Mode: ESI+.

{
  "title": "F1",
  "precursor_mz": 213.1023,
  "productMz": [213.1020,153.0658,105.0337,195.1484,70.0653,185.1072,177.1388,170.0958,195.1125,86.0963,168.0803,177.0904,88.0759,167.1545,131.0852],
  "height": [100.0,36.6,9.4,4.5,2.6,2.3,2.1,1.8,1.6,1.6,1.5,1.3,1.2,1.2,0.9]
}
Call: The ion is C13H13N2O+. Another ion of the same compound would help confirm this. Observed at 1.9 min.

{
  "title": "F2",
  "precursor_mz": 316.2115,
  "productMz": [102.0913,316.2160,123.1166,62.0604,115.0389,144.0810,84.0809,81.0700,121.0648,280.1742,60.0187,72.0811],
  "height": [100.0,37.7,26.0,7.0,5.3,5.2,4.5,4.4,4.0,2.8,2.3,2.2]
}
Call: Likely formula C16H29NO5 ([M+H]+, ion C16H30NO5+). Class: Fatty Acyls. Observed at 1.9 min.
Chance of each structure for C16H29NO5 [M+H]+: COC(=O)CCC(=O)OCCN1C(C)(C)CC(O)CC1(C)C: 11% | CC1(C)CC(OC(=O)CCCC(=O)O)CC(C)(C)N1CCO (in silico): 3% | COC(=O)CCC(=O)OC1CC(C)(C)N(CCO)C(C)(C)C1 (in silico): 3% | not listed: 83%
Peaks: 62.0604: C2H8NO+ | 81.0700: C6H9+ | 84.0809: C5H10N+ | 102.0913: C5H12NO+ | 115.0389: C5H7O3+ | 121.0648: C8H9O+ | 123.1166: C9H15+ | 144.0810: C10H10N+

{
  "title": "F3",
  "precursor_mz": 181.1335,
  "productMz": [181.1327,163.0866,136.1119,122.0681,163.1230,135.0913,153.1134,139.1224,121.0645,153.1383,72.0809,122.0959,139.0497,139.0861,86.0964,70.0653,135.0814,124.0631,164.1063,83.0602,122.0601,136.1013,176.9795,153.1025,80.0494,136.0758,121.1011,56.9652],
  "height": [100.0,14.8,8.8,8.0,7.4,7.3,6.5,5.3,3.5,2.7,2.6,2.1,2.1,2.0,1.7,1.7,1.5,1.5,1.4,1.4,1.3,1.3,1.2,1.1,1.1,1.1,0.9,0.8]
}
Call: Likely formula C10H16N2O ([M+H]+, ion C10H17N2O+). Observed at 2.0 min.
Peaks: 70.0653: C4H8N+ | 72.0809: C4H10N+ | 80.0494: C5H6N+ | 83.0602: C4H7N2+ loss of C6H10O | 86.0964: C5H12N+ loss of C5H5NO | 121.0645: C8H9O+ loss of C2H8N2 | 122.0601: C7H8NO+ loss of C3H9N | 122.0959: C8H12N+ loss of C2H5NO | 135.0814: C9H11O+ loss of CH6N2 | 135.0913: C8H11N2+ loss of C2H6O | 136.0758: C8H10NO+ loss of C2H7N | 136.1119: C9H14N+ loss of CH3NO | 139.0861: C7H11N2O+ loss of C3H6 | 139.1224: C8H15N2+ loss of C2H2O | 153.1025: C8H13N2O+ loss of C2H4 | 153.1383: C9H17N2+ loss of CO | 163.1230: C10H15N2+ loss of H2O | 164.1063: C10H14NO+ loss of NH3 | 181.1327: C10H17N2O+ precursor

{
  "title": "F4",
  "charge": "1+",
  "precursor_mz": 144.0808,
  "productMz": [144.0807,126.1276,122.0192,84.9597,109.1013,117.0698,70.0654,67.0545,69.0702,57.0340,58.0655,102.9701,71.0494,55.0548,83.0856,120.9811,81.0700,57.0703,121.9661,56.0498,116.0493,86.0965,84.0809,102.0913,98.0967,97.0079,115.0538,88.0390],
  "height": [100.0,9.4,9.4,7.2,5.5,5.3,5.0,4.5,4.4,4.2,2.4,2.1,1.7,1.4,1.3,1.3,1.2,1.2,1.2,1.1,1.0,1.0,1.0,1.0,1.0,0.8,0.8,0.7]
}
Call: Tentative composition C10H10N+. This spectrum alone may not be enough to confirm it. Observed at 2.0 min.

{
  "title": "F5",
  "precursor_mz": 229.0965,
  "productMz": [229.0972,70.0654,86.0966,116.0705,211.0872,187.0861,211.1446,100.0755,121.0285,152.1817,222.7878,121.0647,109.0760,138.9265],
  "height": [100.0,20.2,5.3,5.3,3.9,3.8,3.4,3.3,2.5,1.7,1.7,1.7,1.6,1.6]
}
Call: Precursor loses C2H2O to 187.0861. Tentative formulas, best first: C13H13N2O2+ (score 0.84, explains 77%). Under C13H13N2O2+: fragment formulas: 211.0872 C13H11N2O+, 187.0861 C11H11N2O+, 121.0647 C8H9O+, 121.0285 C7H5O2+, 109.0760 C6H9N2+, 70.0654 C4H8N+. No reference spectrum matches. Observed at 2.0 min.

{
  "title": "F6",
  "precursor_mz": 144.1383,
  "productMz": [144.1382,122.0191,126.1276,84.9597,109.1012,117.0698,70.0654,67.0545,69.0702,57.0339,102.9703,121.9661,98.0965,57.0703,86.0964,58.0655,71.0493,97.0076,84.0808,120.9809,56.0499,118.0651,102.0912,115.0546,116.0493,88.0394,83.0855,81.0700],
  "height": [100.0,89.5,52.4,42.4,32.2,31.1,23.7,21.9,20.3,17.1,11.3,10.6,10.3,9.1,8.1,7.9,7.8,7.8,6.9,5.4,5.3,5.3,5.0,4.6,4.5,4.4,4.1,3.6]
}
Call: Likely formula C8H17NO ([M+H]+, ion C8H18NO+). Observed at 2.0 min.
Peaks: 56.0499: C3H6N+ loss of C5H12O | 57.0339: C3H5O+ loss of C5H13N | 57.0703: C4H9+ loss of C4H9NO | 58.0655: C3H8N+ loss of C5H10O | 67.0545: C5H7+ loss of C3H11NO | 69.0702: C5H9+ loss of C3H9NO | 70.0654: C4H8N+ loss of C4H10O | 71.0493: C4H7O+ loss of C4H11N | 81.0700: C6H9+ loss of C2H9NO | 83.0855: C6H11+ loss of C2H7NO | 84.0808: C5H10N+ loss of C3H8O | 86.0964: C5H12N+ loss of C3H6O | 98.0965: C6H12N+ loss of C2H6O | 102.0912: C5H12NO+ loss of C3H6 | 109.1012: C8H13+ loss of H2O + NH3 | 126.1276: C8H16N+ loss of H2O | 144.1382: C8H18NO+ precursor

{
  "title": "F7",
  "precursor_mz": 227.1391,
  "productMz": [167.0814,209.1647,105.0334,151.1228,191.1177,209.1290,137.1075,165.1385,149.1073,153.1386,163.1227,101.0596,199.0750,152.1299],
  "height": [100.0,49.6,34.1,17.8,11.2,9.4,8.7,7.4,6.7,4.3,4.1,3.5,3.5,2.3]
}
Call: Likely formula C11H18N2O3 ([M+H]+, ion C11H19N2O3+). Observed at 2.1 min.
Chance of each structure for C11H18N2O3 [M+H]+: Mutaaspergillic acid, CC(C)Cc1ncc(C(C)(C)O)n(O)c1=O: 20% | CC(CO)Cc1ncc(C(C)C)n(O)c1=O (in silico): 3% | not listed: 77%
Peaks: 105.0334: C7H5O+ | 137.1075: C8H13N2+ loss of C3H6O3 | 149.1073: C9H13N2+ loss of C2H6O3 | 151.1228: C9H15N2+ loss of C2H4O3 | 153.1386: C9H17N2+ loss of C2H2O3 | 163.1227: C10H15N2+ loss of CH2O2 + H2O | 165.1385: C10H17N2+ loss of CH2O3 | 167.0814: C8H11N2O2+ loss of C3H8O | 191.1177: C11H15N2O+ loss of 2 H2O | 209.1290: C11H17N2O2+ loss of H2O

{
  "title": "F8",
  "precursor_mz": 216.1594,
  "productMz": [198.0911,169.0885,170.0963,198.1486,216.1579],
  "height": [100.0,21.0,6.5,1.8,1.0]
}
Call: Tentative composition C11H22NO3+. Some main peaks are unassigned, so the spectrum may be mixed. Observed at 2.1 min.

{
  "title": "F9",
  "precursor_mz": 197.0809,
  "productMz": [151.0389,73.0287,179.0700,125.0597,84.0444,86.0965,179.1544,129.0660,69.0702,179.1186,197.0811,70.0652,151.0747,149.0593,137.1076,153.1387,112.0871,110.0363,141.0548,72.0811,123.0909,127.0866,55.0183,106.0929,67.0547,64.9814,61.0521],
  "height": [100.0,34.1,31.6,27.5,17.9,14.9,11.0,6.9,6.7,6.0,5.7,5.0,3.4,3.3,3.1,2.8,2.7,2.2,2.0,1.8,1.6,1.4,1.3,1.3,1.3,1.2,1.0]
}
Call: Precursor loses H2O to 179.0700, C2H6O to 151.0389. Small ions: 129.0660 C5H9N2O2+, 125.0597 C7H9O2+, 73.0287 C3H5O2+, 69.0702 C5H9+. No formula scored well. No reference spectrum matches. Observed at 2.1 min.

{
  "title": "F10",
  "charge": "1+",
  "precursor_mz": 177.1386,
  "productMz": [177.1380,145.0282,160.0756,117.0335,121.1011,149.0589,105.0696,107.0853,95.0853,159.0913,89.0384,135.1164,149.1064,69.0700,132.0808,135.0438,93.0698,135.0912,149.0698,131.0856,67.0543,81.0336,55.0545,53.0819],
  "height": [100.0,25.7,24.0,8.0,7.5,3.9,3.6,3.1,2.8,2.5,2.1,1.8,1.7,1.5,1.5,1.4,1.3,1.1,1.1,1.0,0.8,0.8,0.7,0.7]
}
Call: Tentative composition C11H17N2+. Another ion of the same compound would help confirm this. Observed at 2.2 min.

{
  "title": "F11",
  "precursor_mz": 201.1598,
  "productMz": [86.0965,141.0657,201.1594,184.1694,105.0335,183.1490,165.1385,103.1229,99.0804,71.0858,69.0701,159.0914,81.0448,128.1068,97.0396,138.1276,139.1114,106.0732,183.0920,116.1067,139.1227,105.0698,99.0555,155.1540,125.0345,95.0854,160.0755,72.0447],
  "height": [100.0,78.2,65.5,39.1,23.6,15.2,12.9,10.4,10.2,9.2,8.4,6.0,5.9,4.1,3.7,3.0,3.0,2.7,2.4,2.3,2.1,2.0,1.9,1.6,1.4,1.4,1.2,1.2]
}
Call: Likely formula C10H20N2O2 ([M+H]+, ion C10H21N2O2+). Observed at 2.3 min.
Chance of each structure for C10H20N2O2 [M+H]+: CC(=O)CCC(=O)NCCCCCN (in silico): 13% | not listed: 87%
Peaks: 69.0701: C5H9+ | 71.0858: C5H11+ | 81.0448: C4H5N2+ | 86.0965: C5H12N+ | 99.0804: C6H11O+ | 103.1229: C5H15N2+ loss of C5H6O2 | 105.0335: C7H5O+ loss of C3H16N2O | 128.1068: C7H14NO+ loss of C3H7NO | 165.1385: C10H17N2+ loss of 2 H2O | 183.1490: C10H19N2O+ loss of H2O | 201.1594: C10H21N2O2+ precursor

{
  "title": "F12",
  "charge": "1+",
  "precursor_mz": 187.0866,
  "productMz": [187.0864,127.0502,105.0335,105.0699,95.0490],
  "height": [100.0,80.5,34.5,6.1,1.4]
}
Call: The ion is C11H11N2O+. Observed at 2.4 min.

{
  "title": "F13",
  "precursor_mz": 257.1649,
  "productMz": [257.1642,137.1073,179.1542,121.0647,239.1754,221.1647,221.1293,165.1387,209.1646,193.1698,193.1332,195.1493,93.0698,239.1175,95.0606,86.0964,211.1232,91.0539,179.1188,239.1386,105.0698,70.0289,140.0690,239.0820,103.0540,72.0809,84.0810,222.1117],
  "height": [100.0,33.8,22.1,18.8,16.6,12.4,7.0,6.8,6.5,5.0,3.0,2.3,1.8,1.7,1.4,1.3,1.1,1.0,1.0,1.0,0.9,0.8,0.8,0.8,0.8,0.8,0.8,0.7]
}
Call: Likely formula C16H20N2O ([M+H]+, ion C16H21N2O+). Observed at 2.4 min.

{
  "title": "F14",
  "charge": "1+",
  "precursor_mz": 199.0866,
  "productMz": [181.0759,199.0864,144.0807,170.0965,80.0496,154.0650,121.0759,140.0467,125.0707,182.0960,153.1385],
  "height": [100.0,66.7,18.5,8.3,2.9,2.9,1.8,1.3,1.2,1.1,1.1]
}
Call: [M+H]+ of C12H10N2O; best candidate, uncertain: 4-Nitrosodiphenylamine, O=Nc1ccc(Nc2ccccc2)cc1. Observed at 2.4 min.
Chance of each structure for C12H10N2O [M+H]+: 4-Nitrosodiphenylamine, O=Nc1ccc(Nc2ccccc2)cc1: 64% | OCc1nccc2c1[nH]c1ccccc12: 7% | not listed: 29%
Peaks: 144.0807: C10H10N+ loss of C2HNO | 181.0759: C12H9N2+ loss of H2O | 199.0864: C12H11N2O+ precursor

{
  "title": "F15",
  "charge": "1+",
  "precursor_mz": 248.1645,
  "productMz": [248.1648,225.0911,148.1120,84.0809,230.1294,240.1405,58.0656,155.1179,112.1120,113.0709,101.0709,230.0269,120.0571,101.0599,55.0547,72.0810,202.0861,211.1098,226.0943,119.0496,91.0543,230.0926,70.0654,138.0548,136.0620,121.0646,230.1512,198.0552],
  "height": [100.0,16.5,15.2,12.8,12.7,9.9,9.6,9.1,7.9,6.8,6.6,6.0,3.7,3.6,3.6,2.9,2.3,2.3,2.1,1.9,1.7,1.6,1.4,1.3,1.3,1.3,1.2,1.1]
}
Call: The ion is C15H22NO2+. Observed at 2.4 min.
Peaks: 55.0547: C4H7+ | 58.0656: C3H8N+ | 70.0654: C4H8N+ | 72.0810: C4H10N+ | 84.0809: C5H10N+ | 91.0543: C7H7+ | 101.0599: C5H9O2+ | 112.1120: C7H14N+ | 119.0496: C8H7O+ | 120.0571: C8H8O+• | 121.0646: C8H9O+ | 138.0548: C7H8NO2+ | 148.1120: C10H14N+ | 230.1294: C15H18O2+• | 248.1648: C15H22NO2+ precursor

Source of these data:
Source given for the study: environmental samples
Acquired on: Q Exactive
Study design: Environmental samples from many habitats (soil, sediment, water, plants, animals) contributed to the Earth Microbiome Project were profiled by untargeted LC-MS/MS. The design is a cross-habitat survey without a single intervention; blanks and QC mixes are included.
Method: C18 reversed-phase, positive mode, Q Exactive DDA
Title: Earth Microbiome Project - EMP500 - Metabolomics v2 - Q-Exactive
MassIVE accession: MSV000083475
